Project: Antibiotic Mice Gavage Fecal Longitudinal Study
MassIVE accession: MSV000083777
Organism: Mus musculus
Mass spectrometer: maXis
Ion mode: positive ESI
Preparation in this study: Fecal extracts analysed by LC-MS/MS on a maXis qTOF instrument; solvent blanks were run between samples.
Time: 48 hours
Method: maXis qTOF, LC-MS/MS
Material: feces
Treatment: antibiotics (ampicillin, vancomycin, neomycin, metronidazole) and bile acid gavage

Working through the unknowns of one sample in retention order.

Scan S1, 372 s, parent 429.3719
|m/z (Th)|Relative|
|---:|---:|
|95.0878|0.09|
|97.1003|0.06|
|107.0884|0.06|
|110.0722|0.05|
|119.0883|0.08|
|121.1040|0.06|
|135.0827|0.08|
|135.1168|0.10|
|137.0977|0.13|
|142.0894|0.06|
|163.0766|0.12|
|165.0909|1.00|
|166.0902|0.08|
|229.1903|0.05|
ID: Best ion formula, uncertain: C29H49O2+.
Peak formulas, by exact mass: 165.0909: C10H13O2+; 135.1168: C10H15+; 97.1003: C7H13+

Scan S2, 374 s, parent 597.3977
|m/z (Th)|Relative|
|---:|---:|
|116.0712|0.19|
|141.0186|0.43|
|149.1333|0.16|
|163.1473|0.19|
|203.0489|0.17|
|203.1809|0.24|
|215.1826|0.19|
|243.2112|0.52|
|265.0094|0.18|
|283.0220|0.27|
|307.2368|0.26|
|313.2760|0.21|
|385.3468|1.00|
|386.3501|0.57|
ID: Best ion formula, uncertain: C33H57O9+. This scan alone may not settle the call.

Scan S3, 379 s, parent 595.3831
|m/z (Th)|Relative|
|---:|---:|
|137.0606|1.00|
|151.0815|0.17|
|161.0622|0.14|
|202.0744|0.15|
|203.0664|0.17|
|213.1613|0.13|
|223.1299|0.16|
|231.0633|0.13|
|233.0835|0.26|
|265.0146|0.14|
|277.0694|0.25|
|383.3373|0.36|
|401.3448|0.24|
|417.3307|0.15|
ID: Best ion formula, uncertain: C31H56NaO9+. This spectrum alone may not be enough to confirm it.

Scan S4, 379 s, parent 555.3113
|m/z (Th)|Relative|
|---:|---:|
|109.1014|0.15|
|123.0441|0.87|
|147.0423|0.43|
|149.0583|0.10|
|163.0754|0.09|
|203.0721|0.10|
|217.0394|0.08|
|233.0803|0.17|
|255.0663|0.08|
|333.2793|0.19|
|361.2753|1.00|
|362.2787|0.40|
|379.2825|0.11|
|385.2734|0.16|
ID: Small ions: 123.0441 C7H7O2+, 109.1014 C8H13+. No confident formula. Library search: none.

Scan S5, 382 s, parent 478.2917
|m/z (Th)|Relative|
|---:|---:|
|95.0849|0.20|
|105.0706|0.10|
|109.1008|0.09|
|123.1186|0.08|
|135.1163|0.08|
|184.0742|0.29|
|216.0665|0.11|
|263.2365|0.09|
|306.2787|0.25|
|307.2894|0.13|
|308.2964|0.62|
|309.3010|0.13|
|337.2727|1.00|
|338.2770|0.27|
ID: Best ion formula, uncertain: C23H45NO7P+.

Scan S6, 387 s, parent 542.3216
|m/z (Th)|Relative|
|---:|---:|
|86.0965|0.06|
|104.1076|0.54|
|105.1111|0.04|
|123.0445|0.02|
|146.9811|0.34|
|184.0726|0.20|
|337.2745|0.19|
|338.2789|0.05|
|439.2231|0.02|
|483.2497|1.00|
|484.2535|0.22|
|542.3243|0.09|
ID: Composition C26H50NNaO7P+; not identified further.
Peak formulas, by exact mass: 542.3243: C26H50NNaO7P+ (precursor); 337.2745: C21H37O3+; 146.9811: C2H5NaO4P+; 104.1076: C5H14NO+; 86.0965: C5H12N+

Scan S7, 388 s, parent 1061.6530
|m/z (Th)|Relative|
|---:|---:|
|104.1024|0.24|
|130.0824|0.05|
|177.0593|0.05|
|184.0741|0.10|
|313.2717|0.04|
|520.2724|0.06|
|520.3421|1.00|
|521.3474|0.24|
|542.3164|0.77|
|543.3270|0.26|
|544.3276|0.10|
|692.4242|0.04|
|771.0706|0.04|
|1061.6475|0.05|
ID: Best ion formula, uncertain: C52H100N2NaO14P2+. This scan alone may not settle the call. Much of the strong signal is not assigned to this ion.

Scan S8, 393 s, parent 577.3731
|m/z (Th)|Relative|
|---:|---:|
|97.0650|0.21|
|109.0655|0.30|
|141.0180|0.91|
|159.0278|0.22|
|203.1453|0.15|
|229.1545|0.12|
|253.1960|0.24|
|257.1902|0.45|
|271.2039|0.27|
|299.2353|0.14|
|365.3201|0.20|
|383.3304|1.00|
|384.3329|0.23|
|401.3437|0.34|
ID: Ion C33H53O8+, likely [M+H]+ of C33H52O8; structure open. Likely class: Steroids and steroid derivatives.
Peak formulas, by exact mass: 383.3304: C27H43O+ (C6H10O7 lost); 365.3201: C27H41+; 299.2353: C21H31O+; 257.1902: C18H25O+; 159.0278: C6H7O5+; 141.0180: C6H5O4+; 109.0655: C7H9O+; 97.0650: C6H9O+

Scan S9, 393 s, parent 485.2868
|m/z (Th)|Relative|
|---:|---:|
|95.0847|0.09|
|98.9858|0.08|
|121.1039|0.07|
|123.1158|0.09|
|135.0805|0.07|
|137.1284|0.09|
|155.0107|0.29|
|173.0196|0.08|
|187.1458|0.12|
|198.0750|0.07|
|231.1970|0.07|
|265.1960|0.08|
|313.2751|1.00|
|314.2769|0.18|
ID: Composition C22H46O9P+; not identified further.

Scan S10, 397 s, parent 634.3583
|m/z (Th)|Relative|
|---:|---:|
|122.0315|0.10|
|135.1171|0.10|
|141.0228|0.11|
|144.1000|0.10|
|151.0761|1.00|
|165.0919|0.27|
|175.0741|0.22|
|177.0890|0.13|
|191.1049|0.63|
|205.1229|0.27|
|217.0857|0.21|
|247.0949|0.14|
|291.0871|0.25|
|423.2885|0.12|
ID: Best ion formula, uncertain: C34H52NO10+. This scan alone may not settle the call.

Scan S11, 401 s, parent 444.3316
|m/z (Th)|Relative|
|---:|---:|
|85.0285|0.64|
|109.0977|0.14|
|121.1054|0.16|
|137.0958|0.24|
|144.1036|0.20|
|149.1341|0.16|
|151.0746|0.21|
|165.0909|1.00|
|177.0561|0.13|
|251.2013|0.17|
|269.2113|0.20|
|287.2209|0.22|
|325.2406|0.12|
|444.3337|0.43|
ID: Best ion formula, uncertain: C24H46NO6+.
Peak formulas, by exact mass: 444.3337: C24H46NO6+ (precursor); 325.2406: C22H31NO+•; 287.2209: C16H31O4+ (C8H15NO2 lost); 269.2113: C16H29O3+ (C8H17NO3 lost); 165.0909: C10H13O2+; 151.0746: C9H11O2+; 137.0958: C9H13O+; 85.0285: C4H5O2+

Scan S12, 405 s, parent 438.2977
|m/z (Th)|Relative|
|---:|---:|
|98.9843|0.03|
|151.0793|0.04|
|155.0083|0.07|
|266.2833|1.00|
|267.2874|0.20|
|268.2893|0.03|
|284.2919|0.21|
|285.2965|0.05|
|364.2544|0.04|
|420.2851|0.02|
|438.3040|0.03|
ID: Tentatively the lipid LPE O-16:1 (C21H44NO6P, [M+H]+). This scan alone may not settle the call.
Peak formulas, by exact mass: 266.2833: C18H36N+ (C3H9O6P lost)

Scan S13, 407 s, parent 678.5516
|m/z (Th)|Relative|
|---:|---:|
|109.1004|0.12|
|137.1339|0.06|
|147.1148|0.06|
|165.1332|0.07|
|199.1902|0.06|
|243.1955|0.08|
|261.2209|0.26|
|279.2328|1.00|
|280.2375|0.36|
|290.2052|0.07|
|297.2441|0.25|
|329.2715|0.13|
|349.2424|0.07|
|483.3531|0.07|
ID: Small ions: 109.1004 C8H13+. No confident formula. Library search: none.

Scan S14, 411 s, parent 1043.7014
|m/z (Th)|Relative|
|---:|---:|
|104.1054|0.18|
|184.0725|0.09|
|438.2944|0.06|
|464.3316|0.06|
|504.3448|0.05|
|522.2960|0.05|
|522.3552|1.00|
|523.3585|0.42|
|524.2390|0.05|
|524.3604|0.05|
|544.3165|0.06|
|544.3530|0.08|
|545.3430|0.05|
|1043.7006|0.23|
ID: Composition C52H105N2O14P2+; not identified further. Much of the strong signal is not assigned to this ion.

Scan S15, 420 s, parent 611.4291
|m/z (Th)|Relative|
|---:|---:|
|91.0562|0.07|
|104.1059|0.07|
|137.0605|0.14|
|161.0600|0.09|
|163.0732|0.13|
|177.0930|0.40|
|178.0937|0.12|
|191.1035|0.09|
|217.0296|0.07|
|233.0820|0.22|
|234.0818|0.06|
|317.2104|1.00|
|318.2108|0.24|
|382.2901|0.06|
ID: Best ion formula, uncertain: C36H60NaO6+. This scan alone may not settle the call.
Peak formulas, by exact mass: 317.2104: C20H29O3+; 191.1035: C10H16NaO2+; 163.0732: C8H12NaO2+; 161.0600: C10H9O2+

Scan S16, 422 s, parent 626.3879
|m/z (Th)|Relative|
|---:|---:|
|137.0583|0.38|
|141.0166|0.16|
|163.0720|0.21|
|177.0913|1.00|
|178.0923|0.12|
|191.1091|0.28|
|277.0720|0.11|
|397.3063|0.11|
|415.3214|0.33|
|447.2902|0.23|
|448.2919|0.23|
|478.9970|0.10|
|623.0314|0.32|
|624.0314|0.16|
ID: Best ion formula, uncertain: C33H56NO10+. This scan alone may not settle the call.

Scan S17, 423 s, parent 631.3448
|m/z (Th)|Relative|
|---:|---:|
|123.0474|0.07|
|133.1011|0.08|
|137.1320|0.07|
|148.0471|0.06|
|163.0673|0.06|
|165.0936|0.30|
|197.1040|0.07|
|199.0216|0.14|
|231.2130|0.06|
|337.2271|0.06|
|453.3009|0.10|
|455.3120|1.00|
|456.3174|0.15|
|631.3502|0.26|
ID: Best ion formula, uncertain: C33H52NaO10+.
Peak formulas, by exact mass: 631.3502: C33H52NaO10+ (precursor); 455.3120: C27H44NaO4+ (C6H8O6 lost); 453.3009: C29H41O4+ (C4H11NaO6 lost); 199.0216: C6H8NaO6+; 137.1320: C10H17+; 133.1011: C10H13+

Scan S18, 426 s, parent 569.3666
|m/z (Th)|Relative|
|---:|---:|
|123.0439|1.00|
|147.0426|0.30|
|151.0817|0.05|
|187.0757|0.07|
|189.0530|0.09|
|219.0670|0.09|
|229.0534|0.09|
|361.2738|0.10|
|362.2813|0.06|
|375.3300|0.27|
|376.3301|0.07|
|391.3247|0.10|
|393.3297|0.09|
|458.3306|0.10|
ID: Ion C31H53O9+, likely [M+H]+ of C31H52O9; structure open. This scan alone may not settle the call.
Peak formulas, by exact mass: 361.2738: C23H37O3+; 187.0757: C12H11O2+; 123.0439: C7H7O2+

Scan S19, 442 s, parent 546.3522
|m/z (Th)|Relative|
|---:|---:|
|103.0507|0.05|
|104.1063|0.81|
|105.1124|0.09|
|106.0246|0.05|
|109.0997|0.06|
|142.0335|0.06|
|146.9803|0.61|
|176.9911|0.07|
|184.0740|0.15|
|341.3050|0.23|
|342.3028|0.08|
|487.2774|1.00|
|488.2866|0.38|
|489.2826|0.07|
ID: Tentatively the lipid LPC 18:0 (C26H54NO7P, [M+Na]+).
Peak formulas, by exact mass: 487.2774: C23H45NaO7P+ (C3H9N lost); 341.3050: C21H41O3+; 176.9911: C3H7NaO5P+; 104.1063: C5H14NO+

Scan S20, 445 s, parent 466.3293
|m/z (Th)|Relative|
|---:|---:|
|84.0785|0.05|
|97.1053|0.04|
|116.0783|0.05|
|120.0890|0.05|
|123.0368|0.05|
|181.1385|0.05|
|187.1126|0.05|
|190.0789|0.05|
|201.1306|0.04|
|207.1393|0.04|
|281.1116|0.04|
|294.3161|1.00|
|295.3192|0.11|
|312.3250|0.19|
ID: Tentatively the lipid LPE O-18:1 (C23H48NO6P, [M+H]+). This scan alone may not settle the call.
Peak formulas, by exact mass: 312.3250: C20H42NO+ (C3H7O5P lost); 294.3161: C20H40N+ (C3H9O6P lost)

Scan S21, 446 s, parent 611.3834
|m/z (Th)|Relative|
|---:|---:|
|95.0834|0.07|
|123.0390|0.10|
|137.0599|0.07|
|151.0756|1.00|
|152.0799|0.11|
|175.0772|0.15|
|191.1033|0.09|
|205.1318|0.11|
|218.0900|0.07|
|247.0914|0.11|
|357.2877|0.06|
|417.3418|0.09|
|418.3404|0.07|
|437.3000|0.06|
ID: Small ions: 151.0756 C9H11O2+, 137.0599 C8H9O2+. No confident formula. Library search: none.

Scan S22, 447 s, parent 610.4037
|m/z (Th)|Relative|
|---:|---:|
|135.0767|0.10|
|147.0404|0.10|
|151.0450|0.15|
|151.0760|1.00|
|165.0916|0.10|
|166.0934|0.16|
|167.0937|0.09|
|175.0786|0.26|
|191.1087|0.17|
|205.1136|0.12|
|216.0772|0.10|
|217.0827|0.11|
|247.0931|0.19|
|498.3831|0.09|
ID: Best ion formula, uncertain: C32H56N3O8+. This scan alone may not settle the call.
Peak formulas, by exact mass: 216.0772: C11H10N3O2+; 165.0916: C10H13O2+; 151.0760: C9H11O2+; 147.0404: C4H7N2O4+; 135.0767: C4H11N2O3+

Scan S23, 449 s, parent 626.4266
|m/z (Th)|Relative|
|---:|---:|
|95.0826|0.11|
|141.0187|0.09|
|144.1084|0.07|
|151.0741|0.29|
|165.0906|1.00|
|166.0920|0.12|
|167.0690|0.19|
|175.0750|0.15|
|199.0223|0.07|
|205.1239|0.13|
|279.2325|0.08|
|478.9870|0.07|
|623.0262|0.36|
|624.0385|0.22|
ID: Best ion formula, uncertain: C34H60NO9+.
Peak formulas, by exact mass: 279.2325: C18H31O2+; 175.0750: C11H11O2+; 167.0690: C9H11O3+; 165.0906: C10H13O2+; 151.0741: C9H11O2+; 141.0187: C6H5O4+

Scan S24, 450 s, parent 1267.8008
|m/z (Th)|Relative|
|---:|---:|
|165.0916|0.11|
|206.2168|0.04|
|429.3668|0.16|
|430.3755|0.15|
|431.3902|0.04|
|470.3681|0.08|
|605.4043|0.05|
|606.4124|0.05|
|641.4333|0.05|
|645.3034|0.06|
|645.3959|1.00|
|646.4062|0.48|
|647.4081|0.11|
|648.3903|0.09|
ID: Best ion formula, uncertain: C70H116NaO18+. Much of the strong signal is not assigned to this ion.

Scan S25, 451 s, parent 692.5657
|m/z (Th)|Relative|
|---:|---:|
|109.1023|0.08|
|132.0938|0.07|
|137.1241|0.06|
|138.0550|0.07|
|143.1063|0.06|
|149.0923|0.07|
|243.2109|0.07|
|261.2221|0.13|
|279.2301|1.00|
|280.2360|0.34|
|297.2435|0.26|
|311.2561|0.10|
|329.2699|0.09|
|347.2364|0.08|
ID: Small ions: 149.0923 C5H13N2O3+, 143.1063 C8H15O2+, 138.0550 C7H8NO2+. No confident formula. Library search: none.

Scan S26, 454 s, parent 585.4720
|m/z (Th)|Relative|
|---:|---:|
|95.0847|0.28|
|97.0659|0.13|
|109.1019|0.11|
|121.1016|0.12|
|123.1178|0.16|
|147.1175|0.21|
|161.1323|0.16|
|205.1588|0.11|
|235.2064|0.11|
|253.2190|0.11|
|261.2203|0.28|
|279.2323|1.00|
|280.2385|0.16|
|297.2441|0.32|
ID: Best ion formula, uncertain: C34H65O7+.
Peak formulas, by exact mass: 279.2323: C18H31O2+; 261.2203: C18H29O+; 205.1588: C14H21O+; 161.1323: C12H17+; 147.1175: C11H15+; 121.1016: C9H13+; 109.1019: C8H13+; 95.0847: C7H11+

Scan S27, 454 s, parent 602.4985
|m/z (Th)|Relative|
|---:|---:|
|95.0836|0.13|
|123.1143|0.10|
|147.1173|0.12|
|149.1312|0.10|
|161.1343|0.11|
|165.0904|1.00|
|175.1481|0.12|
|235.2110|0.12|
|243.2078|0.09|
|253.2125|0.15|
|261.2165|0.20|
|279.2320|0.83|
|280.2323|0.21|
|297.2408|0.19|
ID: Best ion formula, uncertain: C34H68NO7+. Another ion of the same compound would help confirm this.
Peak formulas, by exact mass: 297.2408: C18H33O3+; 279.2320: C18H31O2+; 175.1481: C13H19+; 165.0904: C10H13O2+; 147.1173: C11H15+

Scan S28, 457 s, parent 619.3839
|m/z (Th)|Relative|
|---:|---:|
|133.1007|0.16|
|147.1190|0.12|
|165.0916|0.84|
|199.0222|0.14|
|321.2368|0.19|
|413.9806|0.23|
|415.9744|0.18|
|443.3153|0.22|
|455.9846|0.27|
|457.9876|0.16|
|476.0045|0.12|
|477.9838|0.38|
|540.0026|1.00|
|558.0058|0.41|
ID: Best ion formula, uncertain: C35H55O9+. Much of the strong signal is not assigned to this ion.

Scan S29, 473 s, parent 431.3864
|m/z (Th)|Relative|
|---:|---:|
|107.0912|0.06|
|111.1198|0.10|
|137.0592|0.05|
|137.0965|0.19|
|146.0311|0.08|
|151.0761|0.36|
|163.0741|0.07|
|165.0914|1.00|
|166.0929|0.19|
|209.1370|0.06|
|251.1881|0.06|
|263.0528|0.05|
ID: Tentatively alpha-Tocopherol, Cc1c(C)c2c(c(C)c1O)CCC(C)(CCCC(C)CCCC(C)CCCC(C)C)O2 or a related isomer (C29H50O2, [M+H]+). This scan alone may not settle the call.
Ranked candidates for C29H50O2 [M+H]+: alpha-Tocopherol, Cc1c(C)c2c(c(C)c1O)CCC(C)(CCCC(C)CCCC(C)CCCC(C)C)O2: 0.17; other: 0.83
Peak formulas, by exact mass: 165.0914: C10H13O2+; 163.0741: C10H11O2+; 137.0965: C9H13O+; 137.0592: C8H9O2+
